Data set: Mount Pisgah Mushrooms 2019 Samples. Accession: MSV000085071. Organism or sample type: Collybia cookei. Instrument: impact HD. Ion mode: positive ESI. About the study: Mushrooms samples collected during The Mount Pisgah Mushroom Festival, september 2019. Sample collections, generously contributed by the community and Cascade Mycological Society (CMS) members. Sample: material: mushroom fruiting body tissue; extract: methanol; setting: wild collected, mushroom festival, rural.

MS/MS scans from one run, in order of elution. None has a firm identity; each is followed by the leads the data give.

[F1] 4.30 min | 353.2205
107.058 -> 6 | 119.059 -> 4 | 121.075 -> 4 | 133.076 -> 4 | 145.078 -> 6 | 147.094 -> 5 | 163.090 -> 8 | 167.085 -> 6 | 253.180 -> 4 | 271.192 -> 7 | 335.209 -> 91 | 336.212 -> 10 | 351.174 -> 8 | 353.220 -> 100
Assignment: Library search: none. Formula candidates: C17H29N4O4+ (49% of fragment height). Precursor loses H2O to 335.209.

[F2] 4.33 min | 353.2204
107.058 -> 9 (C4H8N2Na+) | 119.059 -> 10 | 121.076 -> 11 (C7H9N2+) | 127.007 -> 13 | 131.061 -> 7 (C8H7N2+) | 133.077 -> 8 (C8H9N2+) | 145.077 -> 12 (C9H9N2+) | 147.093 -> 8 | 159.095 -> 10 | 271.192 -> 9 | 335.209 -> 86 (C20H28N2NaO+ loss of H2O) | 336.210 -> 18 | 351.205 -> 15 | 353.219 -> 100 (precursor)
Assignment: Ion formula probably C20H30N2NaO2+. Estimated probability 0.60.

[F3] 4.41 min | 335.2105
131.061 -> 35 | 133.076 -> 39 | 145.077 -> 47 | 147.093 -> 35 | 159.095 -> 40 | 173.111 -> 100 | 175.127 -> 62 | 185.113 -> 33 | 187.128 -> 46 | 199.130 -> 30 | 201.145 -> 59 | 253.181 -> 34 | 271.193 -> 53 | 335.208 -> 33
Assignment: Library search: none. Formula: undetermined. Precursor loses CH2O2 + H2O to 271.193. Fragments with one fitting formula: 133.076 C8H9N2+, 131.061 C8H7N2+.

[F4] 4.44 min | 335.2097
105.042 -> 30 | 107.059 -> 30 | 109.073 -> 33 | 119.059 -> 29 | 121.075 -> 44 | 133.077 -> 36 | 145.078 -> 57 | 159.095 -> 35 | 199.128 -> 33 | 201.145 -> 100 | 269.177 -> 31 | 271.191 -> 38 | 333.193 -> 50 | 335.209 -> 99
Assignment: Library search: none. Formula: undetermined.

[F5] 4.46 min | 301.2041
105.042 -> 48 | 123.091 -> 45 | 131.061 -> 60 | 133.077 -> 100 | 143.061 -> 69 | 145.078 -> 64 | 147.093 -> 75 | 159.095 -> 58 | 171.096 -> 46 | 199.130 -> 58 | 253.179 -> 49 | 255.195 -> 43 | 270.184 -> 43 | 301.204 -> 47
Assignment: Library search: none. Formula: undetermined. Fragments with one fitting formula: 131.061 C8H7N2+, 123.091 C7H11N2+.

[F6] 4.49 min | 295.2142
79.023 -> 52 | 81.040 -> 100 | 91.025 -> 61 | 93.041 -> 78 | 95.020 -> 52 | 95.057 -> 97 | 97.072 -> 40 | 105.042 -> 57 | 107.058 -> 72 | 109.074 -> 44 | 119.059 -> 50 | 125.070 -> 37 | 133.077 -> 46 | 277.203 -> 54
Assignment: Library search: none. Formula: undetermined. Precursor loses H2O to 277.203.

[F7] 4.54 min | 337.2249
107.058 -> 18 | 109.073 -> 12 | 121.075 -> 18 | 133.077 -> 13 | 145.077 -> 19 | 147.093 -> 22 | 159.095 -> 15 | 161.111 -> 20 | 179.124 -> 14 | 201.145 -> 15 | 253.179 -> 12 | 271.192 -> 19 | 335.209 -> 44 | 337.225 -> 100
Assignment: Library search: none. Formula: undetermined.

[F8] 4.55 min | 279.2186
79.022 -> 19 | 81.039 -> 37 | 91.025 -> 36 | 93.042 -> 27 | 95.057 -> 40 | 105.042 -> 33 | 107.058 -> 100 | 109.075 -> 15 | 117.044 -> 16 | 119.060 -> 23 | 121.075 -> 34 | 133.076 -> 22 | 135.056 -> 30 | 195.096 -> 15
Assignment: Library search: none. Formula: undetermined. Fragments with one fitting formula: 133.076 C8H9N2+, 119.060 C7H7N2+.

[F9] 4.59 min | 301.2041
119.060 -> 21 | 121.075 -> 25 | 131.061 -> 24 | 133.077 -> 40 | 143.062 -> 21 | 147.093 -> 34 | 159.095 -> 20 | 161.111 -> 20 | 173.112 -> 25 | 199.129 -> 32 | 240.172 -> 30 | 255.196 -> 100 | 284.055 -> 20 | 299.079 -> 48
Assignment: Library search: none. Formula: undetermined. Fragments with one fitting formula: 131.061 C8H7N2+.

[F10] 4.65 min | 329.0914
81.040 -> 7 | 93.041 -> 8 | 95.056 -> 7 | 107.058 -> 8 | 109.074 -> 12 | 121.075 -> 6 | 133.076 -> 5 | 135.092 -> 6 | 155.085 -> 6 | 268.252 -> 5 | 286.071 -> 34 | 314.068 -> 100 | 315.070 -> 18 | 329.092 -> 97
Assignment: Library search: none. Formula: undetermined. Fragments with one fitting formula: 135.092 C8H11N2+, 121.075 C7H9N2+.

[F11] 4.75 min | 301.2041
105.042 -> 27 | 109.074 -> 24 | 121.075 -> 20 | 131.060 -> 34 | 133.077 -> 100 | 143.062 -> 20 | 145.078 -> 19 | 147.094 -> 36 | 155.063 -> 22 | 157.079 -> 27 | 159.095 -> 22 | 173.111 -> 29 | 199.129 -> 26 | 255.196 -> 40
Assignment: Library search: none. Formula: undetermined. Fragments with one fitting formula: 131.060 C8H7N2+.

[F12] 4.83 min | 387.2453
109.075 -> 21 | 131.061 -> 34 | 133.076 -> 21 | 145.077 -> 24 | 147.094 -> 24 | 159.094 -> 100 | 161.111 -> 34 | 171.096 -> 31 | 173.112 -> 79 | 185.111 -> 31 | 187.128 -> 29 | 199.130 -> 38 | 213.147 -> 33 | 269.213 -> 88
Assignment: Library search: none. Formula: undetermined. Fragments with one fitting formula: 133.076 C8H9N2+, 131.061 C8H7N2+.

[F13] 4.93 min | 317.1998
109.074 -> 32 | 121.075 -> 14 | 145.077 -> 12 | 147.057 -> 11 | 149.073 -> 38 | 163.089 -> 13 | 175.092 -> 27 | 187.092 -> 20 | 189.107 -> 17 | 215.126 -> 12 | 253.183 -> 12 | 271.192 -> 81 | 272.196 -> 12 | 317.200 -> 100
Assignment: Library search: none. Formula: undetermined. Precursor loses CH2O2 + H2O to 253.183.

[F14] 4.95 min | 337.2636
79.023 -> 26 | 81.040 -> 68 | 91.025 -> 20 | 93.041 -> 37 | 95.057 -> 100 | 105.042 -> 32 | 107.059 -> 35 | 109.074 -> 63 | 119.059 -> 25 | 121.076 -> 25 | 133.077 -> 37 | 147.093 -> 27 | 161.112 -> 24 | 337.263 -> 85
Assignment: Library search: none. Formula: undetermined. Fragments with one fitting formula: 121.076 C7H9N2+.

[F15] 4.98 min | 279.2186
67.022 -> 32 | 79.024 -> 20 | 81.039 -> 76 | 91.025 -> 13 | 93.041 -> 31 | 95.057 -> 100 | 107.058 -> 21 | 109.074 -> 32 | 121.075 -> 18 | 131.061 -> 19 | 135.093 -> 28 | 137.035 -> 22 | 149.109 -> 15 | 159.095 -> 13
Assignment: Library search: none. Formula: undetermined.

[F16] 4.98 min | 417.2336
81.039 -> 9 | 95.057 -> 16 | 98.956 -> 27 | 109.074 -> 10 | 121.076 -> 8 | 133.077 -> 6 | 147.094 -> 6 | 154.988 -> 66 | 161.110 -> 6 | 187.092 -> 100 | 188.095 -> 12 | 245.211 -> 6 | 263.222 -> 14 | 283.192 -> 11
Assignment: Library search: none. Formula: undetermined. Fragments with one fitting formula: 121.076 C7H9N2+.

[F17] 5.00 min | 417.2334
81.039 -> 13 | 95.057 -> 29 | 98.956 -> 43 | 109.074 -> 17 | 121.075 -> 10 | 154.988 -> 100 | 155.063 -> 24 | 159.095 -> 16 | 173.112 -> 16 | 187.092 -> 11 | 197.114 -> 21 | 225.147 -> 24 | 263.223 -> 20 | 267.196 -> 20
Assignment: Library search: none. Formula: undetermined. Fragments with one fitting formula: 121.075 C7H9N2+.

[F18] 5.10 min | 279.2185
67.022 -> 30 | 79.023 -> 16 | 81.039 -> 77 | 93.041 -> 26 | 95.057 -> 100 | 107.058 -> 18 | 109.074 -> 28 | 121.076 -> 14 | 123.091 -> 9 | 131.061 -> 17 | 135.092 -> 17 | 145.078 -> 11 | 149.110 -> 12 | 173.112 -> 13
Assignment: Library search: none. Formula: undetermined. Fragments with one fitting formula: 123.091 C7H11N2+, 121.076 C7H9N2+.

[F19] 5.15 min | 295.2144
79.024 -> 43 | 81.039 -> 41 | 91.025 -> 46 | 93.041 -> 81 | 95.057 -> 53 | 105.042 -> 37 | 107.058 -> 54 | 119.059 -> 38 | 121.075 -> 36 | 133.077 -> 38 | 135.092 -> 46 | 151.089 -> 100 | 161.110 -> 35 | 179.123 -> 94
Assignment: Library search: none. Formula: undetermined. Fragments with one fitting formula: 121.075 C7H9N2+.

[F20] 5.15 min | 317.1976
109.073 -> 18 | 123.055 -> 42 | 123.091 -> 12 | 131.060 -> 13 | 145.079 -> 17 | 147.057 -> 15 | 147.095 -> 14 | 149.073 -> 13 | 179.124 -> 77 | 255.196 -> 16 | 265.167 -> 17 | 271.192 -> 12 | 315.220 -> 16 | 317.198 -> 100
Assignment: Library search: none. Formula: undetermined. Precursor loses CH2O2 to 271.192. Fragments with one fitting formula: 131.060 C8H7N2+, 123.091 C7H11N2+.

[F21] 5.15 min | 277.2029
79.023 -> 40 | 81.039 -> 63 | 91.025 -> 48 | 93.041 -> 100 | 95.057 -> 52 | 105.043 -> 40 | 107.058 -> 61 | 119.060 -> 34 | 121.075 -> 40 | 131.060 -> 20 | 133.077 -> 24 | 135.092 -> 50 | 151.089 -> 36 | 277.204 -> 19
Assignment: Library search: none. Formula: undetermined. Fragments with one fitting formula: 135.092 C8H11N2+, 131.060 C8H7N2+, 121.075 C7H9N2+, 119.060 C7H7N2+.

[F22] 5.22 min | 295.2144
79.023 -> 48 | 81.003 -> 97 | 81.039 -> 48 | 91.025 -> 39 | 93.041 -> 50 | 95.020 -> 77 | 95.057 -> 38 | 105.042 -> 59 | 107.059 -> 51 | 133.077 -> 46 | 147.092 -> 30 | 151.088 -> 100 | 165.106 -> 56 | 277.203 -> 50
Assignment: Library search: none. Formula: undetermined. Precursor loses H2O to 277.203. Fragments with one fitting formula: 133.077 C8H9N2+.

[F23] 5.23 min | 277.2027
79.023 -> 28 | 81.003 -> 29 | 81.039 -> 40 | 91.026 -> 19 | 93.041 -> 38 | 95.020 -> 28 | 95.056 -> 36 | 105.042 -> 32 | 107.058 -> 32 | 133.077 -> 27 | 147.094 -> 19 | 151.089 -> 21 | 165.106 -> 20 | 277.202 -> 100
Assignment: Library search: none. Formula: undetermined.

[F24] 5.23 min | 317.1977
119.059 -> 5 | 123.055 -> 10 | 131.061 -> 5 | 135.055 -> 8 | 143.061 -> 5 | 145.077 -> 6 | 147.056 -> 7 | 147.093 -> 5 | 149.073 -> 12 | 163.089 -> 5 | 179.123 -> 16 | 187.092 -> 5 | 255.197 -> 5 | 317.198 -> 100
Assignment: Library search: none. Formula: undetermined. Fragments with one fitting formula: 131.061 C8H7N2+.

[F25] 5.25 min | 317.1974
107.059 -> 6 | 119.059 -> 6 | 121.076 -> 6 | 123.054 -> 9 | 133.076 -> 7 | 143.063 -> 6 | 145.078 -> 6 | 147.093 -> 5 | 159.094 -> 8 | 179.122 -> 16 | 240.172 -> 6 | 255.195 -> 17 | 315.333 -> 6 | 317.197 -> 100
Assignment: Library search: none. Formula: undetermined. Fragments with one fitting formula: 133.076 C8H9N2+, 121.076 C7H9N2+.

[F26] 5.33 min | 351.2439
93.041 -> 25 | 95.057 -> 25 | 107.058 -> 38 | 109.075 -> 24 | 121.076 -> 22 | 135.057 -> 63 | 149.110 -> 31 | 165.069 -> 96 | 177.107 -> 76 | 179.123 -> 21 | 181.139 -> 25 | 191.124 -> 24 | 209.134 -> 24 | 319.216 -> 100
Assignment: Ion formula probably C23H31N2O+. A better scan would help confirm this. Some main peaks are unassigned, so the spectrum may be mixed.

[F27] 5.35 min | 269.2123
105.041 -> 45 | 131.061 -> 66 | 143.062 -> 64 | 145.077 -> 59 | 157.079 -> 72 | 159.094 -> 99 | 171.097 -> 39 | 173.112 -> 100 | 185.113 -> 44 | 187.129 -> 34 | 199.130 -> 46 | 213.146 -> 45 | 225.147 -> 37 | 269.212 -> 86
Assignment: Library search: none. Formula: undetermined.

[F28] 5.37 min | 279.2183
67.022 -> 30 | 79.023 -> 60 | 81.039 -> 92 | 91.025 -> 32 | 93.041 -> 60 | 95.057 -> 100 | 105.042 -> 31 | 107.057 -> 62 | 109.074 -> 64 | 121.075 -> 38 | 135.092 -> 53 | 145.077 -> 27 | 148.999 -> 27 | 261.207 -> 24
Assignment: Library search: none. Formula: undetermined. Precursor loses H2O to 261.207.

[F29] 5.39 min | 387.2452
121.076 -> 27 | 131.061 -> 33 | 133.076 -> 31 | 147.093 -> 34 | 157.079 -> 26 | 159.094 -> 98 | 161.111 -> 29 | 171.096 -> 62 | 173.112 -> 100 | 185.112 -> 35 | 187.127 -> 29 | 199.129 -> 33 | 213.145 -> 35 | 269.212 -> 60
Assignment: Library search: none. Formula: undetermined. Fragments with one fitting formula: 133.076 C8H9N2+, 121.076 C7H9N2+.
